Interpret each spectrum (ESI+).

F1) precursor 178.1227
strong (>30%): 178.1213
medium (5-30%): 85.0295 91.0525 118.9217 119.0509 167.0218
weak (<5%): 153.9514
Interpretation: Precursor loses C3H9N to 119.0509. Elutes at 465 s.

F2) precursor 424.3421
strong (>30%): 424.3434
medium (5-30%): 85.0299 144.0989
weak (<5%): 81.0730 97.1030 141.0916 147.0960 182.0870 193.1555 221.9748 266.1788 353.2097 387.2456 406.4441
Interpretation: Ion formula C25H46NO4+; adduct and structure open. Elutes at 466 s.

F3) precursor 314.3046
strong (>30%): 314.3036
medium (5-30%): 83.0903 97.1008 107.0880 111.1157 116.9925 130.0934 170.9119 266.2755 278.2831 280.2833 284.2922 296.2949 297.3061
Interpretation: Precursor loses H2O to 296.2949. Fragments with one fitting formula: 97.1008 C7H13+. Elutes at 473 s.

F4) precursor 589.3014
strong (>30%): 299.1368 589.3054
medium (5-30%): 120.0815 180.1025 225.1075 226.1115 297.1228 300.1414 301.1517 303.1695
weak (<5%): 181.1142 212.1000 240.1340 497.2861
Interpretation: Best ion formula, uncertain: C33H41N4O6+. Likely class: Tetrapyrroles and derivatives. Elutes at 473 s.
Assigned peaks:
  m/z 120.0815 C8H10N+
  m/z 180.1025 C10H14NO2+
  m/z 225.1075 C7H17N2O6+
  m/z 240.1340 C11H18N3O3+
  m/z 297.1228 C17H17N2O3+
  m/z 299.1368 C12H19N4O5+
  m/z 301.1517 C12H21N4O5+
  m/z 303.1695 C17H23N2O3+
  m/z 589.3054 C33H41N4O6+ precursor

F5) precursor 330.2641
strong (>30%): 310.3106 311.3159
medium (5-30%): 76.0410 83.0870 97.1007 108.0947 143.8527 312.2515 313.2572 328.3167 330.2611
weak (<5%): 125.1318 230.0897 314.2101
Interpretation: Ion formula C18H36NO4+; adduct and structure open. This scan alone may not settle the call. Some main peaks are unassigned, so the spectrum may be mixed. Elutes at 476 s.

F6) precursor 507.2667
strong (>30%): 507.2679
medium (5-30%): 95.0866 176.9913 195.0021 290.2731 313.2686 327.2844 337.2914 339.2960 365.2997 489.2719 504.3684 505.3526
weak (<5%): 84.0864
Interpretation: Ion formula C22H45NaO9P+; adduct and structure open. This scan alone may not settle the call. Elutes at 478 s.

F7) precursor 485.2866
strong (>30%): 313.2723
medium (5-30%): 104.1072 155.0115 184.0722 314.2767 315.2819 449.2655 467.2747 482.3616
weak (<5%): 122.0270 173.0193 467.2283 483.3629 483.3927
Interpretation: Ion formula C22H46O9P+; adduct and structure open. This scan alone may not settle the call. Elutes at 478 s.

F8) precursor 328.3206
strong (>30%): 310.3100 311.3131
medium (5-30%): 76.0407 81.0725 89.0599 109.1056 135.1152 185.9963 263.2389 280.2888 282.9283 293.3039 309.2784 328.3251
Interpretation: Ion formula C20H42NO2+; adduct and structure open. Elutes at 478 s.

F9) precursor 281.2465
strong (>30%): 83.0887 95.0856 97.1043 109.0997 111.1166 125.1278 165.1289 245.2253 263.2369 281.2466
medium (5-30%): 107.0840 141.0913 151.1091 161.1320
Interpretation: Ion formula C18H33O2+; adduct and structure open. Elutes at 479 s.

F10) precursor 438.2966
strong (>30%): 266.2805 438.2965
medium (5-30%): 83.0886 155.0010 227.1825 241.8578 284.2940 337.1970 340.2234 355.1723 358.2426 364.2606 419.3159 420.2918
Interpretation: Best ion formula, uncertain: C21H45NO6P+. Elutes at 480 s.

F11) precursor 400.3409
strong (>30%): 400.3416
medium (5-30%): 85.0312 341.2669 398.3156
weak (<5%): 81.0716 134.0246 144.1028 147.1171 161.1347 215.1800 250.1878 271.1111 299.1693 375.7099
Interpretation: Ion formula C23H46NO4+; adduct and structure open. Elutes at 484 s.

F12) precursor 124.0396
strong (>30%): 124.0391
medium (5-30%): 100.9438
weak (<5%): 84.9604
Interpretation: Best ion formula, uncertain: C6H6NO2+. This scan alone may not settle the call. Elutes at 485 s.

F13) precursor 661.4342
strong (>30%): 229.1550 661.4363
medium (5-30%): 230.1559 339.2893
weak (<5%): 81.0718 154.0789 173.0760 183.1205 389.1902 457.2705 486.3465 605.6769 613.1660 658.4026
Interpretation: Best ion formula, uncertain: C36H61N4O5S+. This scan alone may not settle the call. Elutes at 486 s.
Assigned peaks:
  m/z 229.1550 C11H21N2O3+
  m/z 339.2893 C21H39O3+
  m/z 661.4363 C36H61N4O5S+ precursor

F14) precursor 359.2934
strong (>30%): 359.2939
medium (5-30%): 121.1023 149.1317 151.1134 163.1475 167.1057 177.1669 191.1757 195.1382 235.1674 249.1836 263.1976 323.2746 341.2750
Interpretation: Ion formula C24H39O2+; adduct and structure open. Elutes at 491 s.

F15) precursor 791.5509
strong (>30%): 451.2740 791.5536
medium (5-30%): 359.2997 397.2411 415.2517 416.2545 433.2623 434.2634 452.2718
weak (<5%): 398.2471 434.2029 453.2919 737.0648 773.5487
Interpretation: Best ion formula, uncertain: C44H81NaO8P+. Another ion of the same compound would help confirm this. Elutes at 492 s.

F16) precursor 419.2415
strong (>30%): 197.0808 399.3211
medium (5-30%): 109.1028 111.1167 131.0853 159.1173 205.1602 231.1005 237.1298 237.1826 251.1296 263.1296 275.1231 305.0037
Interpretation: Best ion formula, uncertain: C24H35O6+. This scan alone may not settle the call. Elutes at 493 s.

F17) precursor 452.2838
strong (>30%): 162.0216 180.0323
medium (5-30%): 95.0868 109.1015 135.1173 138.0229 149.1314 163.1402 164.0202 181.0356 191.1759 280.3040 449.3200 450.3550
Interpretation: Best ion formula, uncertain: C25H42NO4S+. This scan alone may not settle the call. Elutes at 494 s.
Assigned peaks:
  m/z 109.1015 C8H13+
  m/z 135.1173 C10H15+
  m/z 138.0229 C3H8NO3S+
  m/z 162.0216 C5H8NO3S+
  m/z 180.0323 C5H10NO4S+

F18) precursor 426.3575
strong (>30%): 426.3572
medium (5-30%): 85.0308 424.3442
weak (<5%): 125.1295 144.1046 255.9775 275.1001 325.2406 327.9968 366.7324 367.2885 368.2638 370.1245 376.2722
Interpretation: Best ion formula, uncertain: C25H48NO4+. Elutes at 497 s.

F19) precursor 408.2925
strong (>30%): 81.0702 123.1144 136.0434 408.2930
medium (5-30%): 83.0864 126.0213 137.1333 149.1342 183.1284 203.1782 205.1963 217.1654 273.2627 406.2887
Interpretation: Ion formula C24H42NO2S+; adduct and structure open. This scan alone may not settle the call. Elutes at 498 s.

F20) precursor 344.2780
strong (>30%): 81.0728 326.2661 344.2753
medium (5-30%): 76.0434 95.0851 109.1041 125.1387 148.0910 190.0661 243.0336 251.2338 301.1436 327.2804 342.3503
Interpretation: Fragments with one fitting formula: 95.0851 C7H11+. Elutes at 500 s.

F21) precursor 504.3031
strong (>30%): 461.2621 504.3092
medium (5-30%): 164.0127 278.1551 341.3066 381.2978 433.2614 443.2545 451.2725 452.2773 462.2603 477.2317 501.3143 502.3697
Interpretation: Best ion formula, uncertain: C23H48NNaO7P+. This scan alone may not settle the call. Elutes at 506 s.

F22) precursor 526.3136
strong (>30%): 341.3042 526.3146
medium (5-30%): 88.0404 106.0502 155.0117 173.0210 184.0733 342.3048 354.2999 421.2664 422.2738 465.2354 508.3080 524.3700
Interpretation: Likely the lipid LPS 18:0 (C24H48NO9P, [M+H]+). Elutes at 508 s.
Assigned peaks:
  m/z 88.0404 C3H6NO2+
  m/z 106.0502 C3H8NO3+
  m/z 155.0117 C3H8O5P+
  m/z 173.0210 C3H10O6P+
  m/z 184.0733 C5H15NO4P+
  m/z 341.3042 C21H41O3+
  m/z 354.2999 C21H40NO3+
  m/z 526.3146 C24H49NO9P+ precursor

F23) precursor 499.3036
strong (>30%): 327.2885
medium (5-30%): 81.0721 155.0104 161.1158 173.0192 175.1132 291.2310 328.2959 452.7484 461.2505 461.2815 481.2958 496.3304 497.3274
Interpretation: Likely the lipid LPG 17:0 (C23H47O9P, [M+H]+). Elutes at 509 s.
Assigned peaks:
  m/z 155.0104 C3H8O5P+
  m/z 175.1132 C12H15O+
  m/z 327.2885 C20H39O3+
  m/z 481.2958 C23H46O8P+ (loss of H2O)

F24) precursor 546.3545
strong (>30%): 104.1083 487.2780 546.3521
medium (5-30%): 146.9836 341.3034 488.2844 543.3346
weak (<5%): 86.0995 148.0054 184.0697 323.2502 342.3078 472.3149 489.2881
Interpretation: Ion formula C26H54NNaO7P+; adduct and structure open. This scan alone may not settle the call. Elutes at 511 s.

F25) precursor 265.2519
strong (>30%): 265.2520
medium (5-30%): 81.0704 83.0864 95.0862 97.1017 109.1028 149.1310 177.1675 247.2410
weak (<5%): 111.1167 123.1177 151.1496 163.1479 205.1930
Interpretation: Ion formula C18H33O+; adduct and structure open. This scan alone may not settle the call. Elutes at 513 s.

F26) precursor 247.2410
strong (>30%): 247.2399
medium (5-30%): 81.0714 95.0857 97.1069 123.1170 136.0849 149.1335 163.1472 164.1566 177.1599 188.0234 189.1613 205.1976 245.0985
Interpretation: Fragments with one fitting formula: 123.1170 C9H15+, 95.0857 C7H11+. Elutes at 515 s.

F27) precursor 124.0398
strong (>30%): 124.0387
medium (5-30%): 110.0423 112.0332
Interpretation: Best ion formula, uncertain: C6H6NO2+. This scan alone may not settle the call. Elutes at 520 s.

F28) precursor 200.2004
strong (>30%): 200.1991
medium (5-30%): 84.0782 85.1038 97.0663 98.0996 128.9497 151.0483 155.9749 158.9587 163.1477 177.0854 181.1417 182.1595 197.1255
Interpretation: Not annotated. Elutes at 521 s.

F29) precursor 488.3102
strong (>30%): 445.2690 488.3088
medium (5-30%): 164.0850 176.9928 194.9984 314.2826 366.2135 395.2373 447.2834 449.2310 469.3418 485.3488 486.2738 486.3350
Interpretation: No confident match or formula. Elutes at 523 s.

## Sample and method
Organism: Mus musculus
MS platform: maXis
Preparation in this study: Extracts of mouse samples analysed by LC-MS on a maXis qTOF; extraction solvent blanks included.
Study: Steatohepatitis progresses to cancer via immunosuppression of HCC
